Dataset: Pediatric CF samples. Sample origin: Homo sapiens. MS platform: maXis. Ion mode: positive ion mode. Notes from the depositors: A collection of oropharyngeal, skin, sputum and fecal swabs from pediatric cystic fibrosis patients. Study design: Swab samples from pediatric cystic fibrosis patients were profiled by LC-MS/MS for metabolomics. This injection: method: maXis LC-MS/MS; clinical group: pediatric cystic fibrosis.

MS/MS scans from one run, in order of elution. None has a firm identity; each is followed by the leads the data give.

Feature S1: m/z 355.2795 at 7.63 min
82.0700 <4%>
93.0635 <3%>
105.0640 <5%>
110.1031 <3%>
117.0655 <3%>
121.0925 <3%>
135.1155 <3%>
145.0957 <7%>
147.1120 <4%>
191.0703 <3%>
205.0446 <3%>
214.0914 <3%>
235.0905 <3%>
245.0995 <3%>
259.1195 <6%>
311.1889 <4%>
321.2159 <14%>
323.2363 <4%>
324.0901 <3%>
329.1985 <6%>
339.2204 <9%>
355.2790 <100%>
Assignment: Low-mass fragments fit 147.1120 C6H15N2O2+, 117.0655 C4H9N2O2+.

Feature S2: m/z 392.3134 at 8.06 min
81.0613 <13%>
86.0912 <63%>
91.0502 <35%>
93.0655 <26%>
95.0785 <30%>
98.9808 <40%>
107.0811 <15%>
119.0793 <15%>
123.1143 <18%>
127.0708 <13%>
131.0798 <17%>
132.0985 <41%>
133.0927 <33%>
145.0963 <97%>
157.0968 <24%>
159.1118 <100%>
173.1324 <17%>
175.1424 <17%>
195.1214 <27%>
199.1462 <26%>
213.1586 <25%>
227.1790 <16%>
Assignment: Ion formula probably C24H42NO3+. Some main peaks are unassigned, so the spectrum may be mixed.

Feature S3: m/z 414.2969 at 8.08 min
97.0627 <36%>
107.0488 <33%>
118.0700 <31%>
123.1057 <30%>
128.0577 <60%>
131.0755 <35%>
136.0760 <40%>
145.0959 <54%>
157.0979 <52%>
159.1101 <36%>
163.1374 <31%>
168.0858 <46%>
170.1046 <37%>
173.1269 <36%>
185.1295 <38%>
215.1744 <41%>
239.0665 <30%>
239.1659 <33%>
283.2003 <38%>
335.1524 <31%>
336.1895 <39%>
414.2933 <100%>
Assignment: Ion formula probably C24H41NNaO3+. This ion alone may not settle the call.

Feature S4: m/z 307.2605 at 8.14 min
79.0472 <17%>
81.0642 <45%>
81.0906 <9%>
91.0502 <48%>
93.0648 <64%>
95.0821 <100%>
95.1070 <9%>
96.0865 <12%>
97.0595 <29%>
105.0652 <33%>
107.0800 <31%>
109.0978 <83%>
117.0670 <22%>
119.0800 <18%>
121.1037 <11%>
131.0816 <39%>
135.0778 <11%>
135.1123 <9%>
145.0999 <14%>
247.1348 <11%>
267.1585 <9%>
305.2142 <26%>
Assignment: Low-mass fragments fit 135.1123 C5H15N2O2+, 105.0652 C3H9N2O2+.

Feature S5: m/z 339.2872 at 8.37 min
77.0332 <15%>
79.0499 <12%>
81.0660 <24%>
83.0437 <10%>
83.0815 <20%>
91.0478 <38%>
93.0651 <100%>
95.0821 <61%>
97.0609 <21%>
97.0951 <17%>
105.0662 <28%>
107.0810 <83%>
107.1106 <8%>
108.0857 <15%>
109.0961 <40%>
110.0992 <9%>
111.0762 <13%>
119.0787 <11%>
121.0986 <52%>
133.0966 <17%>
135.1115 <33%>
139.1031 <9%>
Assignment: Low-mass fragments fit 133.0966 C5H13N2O2+, 107.0810 C3H11N2O2+.

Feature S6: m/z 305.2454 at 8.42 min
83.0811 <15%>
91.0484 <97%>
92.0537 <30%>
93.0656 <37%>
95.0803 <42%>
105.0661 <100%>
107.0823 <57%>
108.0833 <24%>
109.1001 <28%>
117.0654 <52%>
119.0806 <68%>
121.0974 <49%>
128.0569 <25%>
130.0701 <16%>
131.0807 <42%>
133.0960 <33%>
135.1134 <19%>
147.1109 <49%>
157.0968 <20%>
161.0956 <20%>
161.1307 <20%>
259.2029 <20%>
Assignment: Ion formula probably C20H33O2+. Some main peaks are unassigned, so the spectrum may be mixed.

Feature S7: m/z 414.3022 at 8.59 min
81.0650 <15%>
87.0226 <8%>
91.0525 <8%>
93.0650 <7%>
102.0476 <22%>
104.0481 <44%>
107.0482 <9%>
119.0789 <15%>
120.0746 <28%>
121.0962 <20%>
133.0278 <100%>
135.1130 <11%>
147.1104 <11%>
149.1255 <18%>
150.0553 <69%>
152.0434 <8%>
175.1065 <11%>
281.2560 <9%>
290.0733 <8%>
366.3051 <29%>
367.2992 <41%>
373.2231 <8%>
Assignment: Probably FA 18:1 amide of methionine, C23H43NO3S, as [M+H]+.

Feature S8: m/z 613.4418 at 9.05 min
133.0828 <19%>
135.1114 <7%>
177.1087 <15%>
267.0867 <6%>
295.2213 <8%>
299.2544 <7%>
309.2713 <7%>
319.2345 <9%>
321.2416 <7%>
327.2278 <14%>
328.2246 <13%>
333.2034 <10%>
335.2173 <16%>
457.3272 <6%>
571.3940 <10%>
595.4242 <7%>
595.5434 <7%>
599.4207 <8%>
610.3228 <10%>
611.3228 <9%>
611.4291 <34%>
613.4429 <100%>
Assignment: Mass differences fit C3H6 to 571.3940.
